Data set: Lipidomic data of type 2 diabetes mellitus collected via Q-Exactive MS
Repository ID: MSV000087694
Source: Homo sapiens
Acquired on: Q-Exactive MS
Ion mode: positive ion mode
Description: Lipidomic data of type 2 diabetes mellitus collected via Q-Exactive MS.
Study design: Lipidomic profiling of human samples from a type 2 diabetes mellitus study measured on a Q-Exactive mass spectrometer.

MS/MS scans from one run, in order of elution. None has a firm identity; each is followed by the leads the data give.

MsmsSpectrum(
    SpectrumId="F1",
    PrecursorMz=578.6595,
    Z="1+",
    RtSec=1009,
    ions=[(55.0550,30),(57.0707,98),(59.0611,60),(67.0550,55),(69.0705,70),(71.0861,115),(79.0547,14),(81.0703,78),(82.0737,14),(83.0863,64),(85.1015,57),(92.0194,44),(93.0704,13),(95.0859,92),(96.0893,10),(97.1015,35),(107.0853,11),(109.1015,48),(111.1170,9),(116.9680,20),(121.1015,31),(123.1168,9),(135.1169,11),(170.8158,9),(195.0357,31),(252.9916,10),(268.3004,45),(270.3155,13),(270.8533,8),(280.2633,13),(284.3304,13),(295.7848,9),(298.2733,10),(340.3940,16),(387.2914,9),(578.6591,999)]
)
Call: Ion formula probably C40H84N+. Estimated probability 0.57.
Chance of each structure for C40H83N [M+H]+: 13-dodecyl-14-ethylhexacosan-13-amine, CCCCCCCCCCCCC(CC)C(N)(CCCCCCCCCCCC)CCCCCCCCCCCC: 8%; 9,10-dioctyltetracosan-9-amine, CCCCCCCCCCCCCCC(CCCCCCCC)C(N)(CCCCCCCC)CCCCCCCC: 4%; 2-methyl-3-octadecylhenicosan-2-amine, CCCCCCCCCCCCCCCCCCC(CCCCCCCCCCCCCCCCCC)C(C)(C)N: 4%; something else: 84%
Assigned peaks: 578.6591: C40H84N+ precursor; 340.3940: C23H50N+; 270.3155: C18H40N+; 268.3004: C18H38N+; 111.1170: C8H15+; 97.1015: C7H13+; 85.1015: C6H13+; 83.0863: C6H11+; 71.0861: C5H11+; 69.0705: C5H9+; 57.0707: C4H9+; 55.0550: C4H7+

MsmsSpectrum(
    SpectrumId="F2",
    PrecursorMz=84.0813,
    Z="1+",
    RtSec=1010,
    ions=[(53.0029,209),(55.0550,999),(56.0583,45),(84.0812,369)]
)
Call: Ion formula probably C5H10N+. Estimated probability 0.85.
Assigned peaks: 84.0812: C5H10N+ precursor; 55.0550: C4H7+ loss of CH3N

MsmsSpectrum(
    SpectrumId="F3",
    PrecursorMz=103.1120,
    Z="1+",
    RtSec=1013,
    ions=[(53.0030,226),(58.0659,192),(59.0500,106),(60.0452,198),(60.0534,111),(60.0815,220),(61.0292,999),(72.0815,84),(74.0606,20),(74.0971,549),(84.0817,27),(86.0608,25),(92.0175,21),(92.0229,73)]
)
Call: Fragments with one fitting formula: 74.0971 C4H12N+, 72.0815 C4H10N+. No formula scored well. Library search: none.
